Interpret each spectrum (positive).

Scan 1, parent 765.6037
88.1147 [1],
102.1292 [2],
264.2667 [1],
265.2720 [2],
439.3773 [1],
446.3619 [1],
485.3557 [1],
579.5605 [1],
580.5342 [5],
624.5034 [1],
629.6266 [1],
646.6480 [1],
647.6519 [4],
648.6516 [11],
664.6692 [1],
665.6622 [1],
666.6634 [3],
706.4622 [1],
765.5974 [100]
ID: Best ion formula, uncertain: C47H82NaO6+. This ion alone may not settle the call. Observed at 542 s.

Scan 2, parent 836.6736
184.0730 [19] (C9H12O4+•),
339.2925 [4],
491.4160 [6],
515.4077 [15] (C33H55O4+),
517.4170 [4],
521.4568 [4] (C33H61O4+),
523.4753 [29],
535.4306 [4],
537.4070 [5],
537.4526 [67] (C33H61O5+),
539.4114 [6] (C35H55O4+),
541.4260 [4] (C35H57O4+),
549.4896 [52] (C35H65O4+),
551.5015 [20] (C35H67O4+),
563.4669 [100] (C35H63O5+),
565.4813 [22] (C35H65O5+),
577.5126 [20],
579.5308 [4],
591.5002 [61] (C37H67O5+),
597.4855 [14] (C39H65O4+),
599.4927 [5],
619.5351 [4],
623.4965 [5],
653.6063 [11],
776.6447 [10],
777.5891 [18],
819.6527 [16] (C53H87O6+),
819.7055 [37]
ID: Best ion formula, uncertain: C53H90NO6+. Observed at 552 s.

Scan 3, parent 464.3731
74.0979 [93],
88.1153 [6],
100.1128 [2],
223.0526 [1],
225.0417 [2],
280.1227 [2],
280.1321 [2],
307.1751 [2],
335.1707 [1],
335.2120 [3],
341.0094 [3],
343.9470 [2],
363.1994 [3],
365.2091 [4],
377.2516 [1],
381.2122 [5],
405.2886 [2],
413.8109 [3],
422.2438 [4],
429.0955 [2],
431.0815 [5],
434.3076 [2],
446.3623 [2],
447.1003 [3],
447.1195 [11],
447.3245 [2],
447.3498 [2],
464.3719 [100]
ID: Best ion formula, uncertain: C28H50NO4+. This scan alone may not settle the call. Observed at 546 s.

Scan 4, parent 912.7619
179.1447 [1],
277.2168 [3] (C18H29O2+),
285.2188 [1],
549.4936 [1],
551.5054 [3] (C35H67O4+),
565.4702 [1],
575.5038 [5] (C37H67O4+),
577.5197 [4] (C37H69O4+),
589.4833 [3] (C37H65O5+),
591.4980 [8] (C37H67O5+),
593.4543 [1],
595.4734 [2] (C39H63O4+),
597.4908 [3] (C39H65O4+),
599.4764 [1],
599.5006 [5] (C39H67O4+),
601.5197 [16] (C39H69O4+),
613.4828 [20] (C39H65O5+),
615.4990 [18] (C39H67O5+),
617.5116 [3] (C39H69O5+),
621.4912 [3],
625.5188 [3] (C41H69O4+),
639.4897 [2],
852.5730 [1],
877.7322 [16] (C57H97O6+),
894.7479 [1],
895.7382 [37] (C57H99O7+),
909.8430 [1],
912.7648 [100] (precursor)
ID: Best ion formula, uncertain: C57H102NO7+. Observed at 550 s.

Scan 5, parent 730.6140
88.1127 [4],
135.1144 [3],
161.1317 [3],
175.1519 [2],
184.0724 [15],
189.1659 [3],
193.1911 [2],
203.1781 [2],
217.1895 [2],
229.1939 [3],
243.2020 [2],
257.2215 [2],
287.2634 [2],
312.3085 [2],
327.2313 [4] (C22H31O2+),
339.2852 [6],
367.3293 [5],
369.3512 [100] (C27H45+),
417.3126 [3],
589.5609 [3],
615.5723 [2],
665.4015 [3],
672.6179 [5],
695.5792 [22] (C49H75O2+),
712.4801 [2],
712.5886 [3],
713.4781 [4],
713.5637 [3]
ID: Likely the lipid CE 22:6;O (C49H76O3, [M+NH4]+). Observed at 546 s.

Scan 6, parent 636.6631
268.3006 [23] (C18H38N+),
286.3114 [4] (C18H40NO+),
296.3306 [1],
340.3626 [1],
368.3890 [9] (C24H50NO+),
537.5366 [1],
601.5217 [1],
618.6555 [30] (C42H84NO+),
619.6355 [1],
636.6663 [100] (precursor)
ID: [M+H]+ of C42H85NO2; a weak lead is N-[(2S,3R)-3-hydroxyoctadecan-2-yl]tetracosanamide, CCCCCCCCCCCCCCCCCCCCCCCC(=O)NC(C)C(O)CCCCCCCCCCCCCCC or something close to it. Observed at 553 s.
Chance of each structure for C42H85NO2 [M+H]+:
- N-[(2S,3R)-3-hydroxyoctadecan-2-yl]tetracosanamide, CCCCCCCCCCCCCCCCCCCCCCCC(=O)NC(C)C(O)CCCCCCCCCCCCCCC 53%
- N-(1-hydroxyoctadecan-2-yl)tetracosanamide, CCCCCCCCCCCCCCCCCCCCCCCC(=O)NC(CO)CCCCCCCCCCCCCCCC 5%
- none of these 42%

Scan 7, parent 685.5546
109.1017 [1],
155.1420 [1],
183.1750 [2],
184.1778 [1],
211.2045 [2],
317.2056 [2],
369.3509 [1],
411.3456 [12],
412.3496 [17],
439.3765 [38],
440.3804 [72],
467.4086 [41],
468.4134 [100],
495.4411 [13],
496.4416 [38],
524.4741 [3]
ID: Composition C45H74NaO3+; not identified further. This ion alone may not settle the call. Much of the strong signal is not assigned to this ion. Observed at 541 s.

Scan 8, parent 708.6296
59.0630 [2],
88.1130 [2],
121.1013 [1],
135.1181 [1],
149.1372 [1],
161.1311 [1],
175.1401 [1],
215.1799 [1],
217.1990 [1],
233.2250 [1],
243.2112 [2] (C18H27+),
247.2350 [1],
277.2151 [7] (C18H29O2+),
287.2675 [1],
295.2276 [12] (C18H31O3+),
305.2458 [2],
313.2853 [1],
367.3414 [2],
369.3517 [44] (C27H45+),
593.5568 [1],
631.5472 [1],
663.4479 [2],
663.5753 [7] (C45H75O3+),
673.5820 [2],
673.6093 [3],
690.6934 [1],
706.3680 [1],
708.6301 [100] (precursor)
ID: [M+NH4]+ of C47H78O3; a weak lead is CCCCCc1oc(CCCCCCCCC(=O)OC2CCC3(C)C(=CCC4C3CCC3(C)C(C(C)CCCC(C)C)CCC43)C2)c(C)c1C or something close to it. Likely class: Steroids and steroid derivatives. Observed at 560 s.
Chance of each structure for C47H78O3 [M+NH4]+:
- CCCCCc1oc(CCCCCCCCC(=O)OC2CCC3(C)C(=CCC4C3CCC3(C)C(C(C)CCCC(C)C)CCC43)C2)c(C)c1C 6%
- CCCCCCc1cc(C)c(CCCCCCCCC(=O)OC2CCC3(C)C(=CCC4C3CCC3(C)C(C(C)CCCC(C)C)CCC43)C2)o1 6%
- CCCc1oc(CCCCCCCCCCC(=O)OC2CCC3(C)C(=CCC4C3CCC3(C)C(C(C)CCCC(C)C)CCC43)C2)c(C)c1C 4%
- none of these 84%

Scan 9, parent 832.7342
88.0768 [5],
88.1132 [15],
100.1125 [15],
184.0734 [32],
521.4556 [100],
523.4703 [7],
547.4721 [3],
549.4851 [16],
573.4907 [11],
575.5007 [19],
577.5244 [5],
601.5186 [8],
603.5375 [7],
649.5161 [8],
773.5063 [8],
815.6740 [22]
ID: By mass alone: 100.1125 C6H14N+, 88.1132 C5H14N+, 88.0768 C4H10NO+. Formula: undetermined. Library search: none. Observed at 559 s.

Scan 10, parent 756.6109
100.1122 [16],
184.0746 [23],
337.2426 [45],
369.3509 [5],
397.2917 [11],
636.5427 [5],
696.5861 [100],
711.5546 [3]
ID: Precursor loses C2H4O2 to 696.5861. By mass alone: 100.1122 C6H14N+. Formula: undetermined. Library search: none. Observed at 554 s.

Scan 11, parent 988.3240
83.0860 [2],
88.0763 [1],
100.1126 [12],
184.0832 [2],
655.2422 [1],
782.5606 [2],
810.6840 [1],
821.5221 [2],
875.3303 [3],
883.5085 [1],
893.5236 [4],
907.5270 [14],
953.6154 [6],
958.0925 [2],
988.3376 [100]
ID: By mass alone: 100.1126 C6H14N+, 83.0860 C6H11+. Formula: undetermined. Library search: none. Observed at 557 s.

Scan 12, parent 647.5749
147.1168 [1] (C11H15+),
161.1332 [1] (C12H17+),
203.1808 [1] (C15H23+),
277.2241 [1],
279.2304 [6] (C18H31O2+),
291.1123 [1],
299.2710 [1],
313.2844 [1],
317.2550 [1],
331.2675 [1],
345.2820 [1],
347.1785 [1],
357.2871 [1],
359.2971 [2] (C24H39O2+),
367.3375 [2] (C27H43+),
369.3511 [15] (C27H45+),
371.2924 [1] (C25H39O2+),
385.2325 [1],
385.3161 [1],
439.3542 [1] (C30H47O2+),
441.2855 [2],
449.4116 [1] (C33H53+),
465.4659 [1] (C31H61O2+),
535.4661 [1],
549.4591 [1],
591.3943 [1],
645.3911 [1],
647.5776 [100] (precursor)
ID: Likely the lipid CE 18:3 (C45H74O2, [M+H]+). Observed at 553 s.

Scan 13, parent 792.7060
83.0878 [1],
100.1132 [14] (C6H14N+),
184.0719 [2] (C9H12O4+•),
337.2409 [1],
696.5884 [3],
732.5603 [1],
756.6121 [2],
774.7498 [1],
775.5654 [1],
775.7383 [1],
790.1866 [1],
792.7063 [100] (precursor)
ID: Best ion formula, uncertain: C49H94NO6+. This scan alone may not settle the call. Observed at 549 s.

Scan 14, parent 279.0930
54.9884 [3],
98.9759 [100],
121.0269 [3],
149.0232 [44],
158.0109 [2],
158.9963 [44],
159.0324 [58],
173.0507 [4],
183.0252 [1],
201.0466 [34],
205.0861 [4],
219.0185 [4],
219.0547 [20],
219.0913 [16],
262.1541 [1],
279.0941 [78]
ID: Composition C18H16OP+; not identified further. Much of the strong signal is not assigned to this ion. Observed at 543 s.

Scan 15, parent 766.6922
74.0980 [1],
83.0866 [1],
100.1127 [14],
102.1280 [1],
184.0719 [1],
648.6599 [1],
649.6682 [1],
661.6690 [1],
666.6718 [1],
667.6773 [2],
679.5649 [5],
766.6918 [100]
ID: By mass alone: 100.1127 C6H14N+, 83.0866 C6H11+. Formula: undetermined. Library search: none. Observed at 544 s.

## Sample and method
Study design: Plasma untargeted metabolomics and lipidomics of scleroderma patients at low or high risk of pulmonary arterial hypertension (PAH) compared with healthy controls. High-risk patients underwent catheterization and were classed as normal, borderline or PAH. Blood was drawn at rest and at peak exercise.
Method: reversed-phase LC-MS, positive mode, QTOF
Run type: pooled QC
Project: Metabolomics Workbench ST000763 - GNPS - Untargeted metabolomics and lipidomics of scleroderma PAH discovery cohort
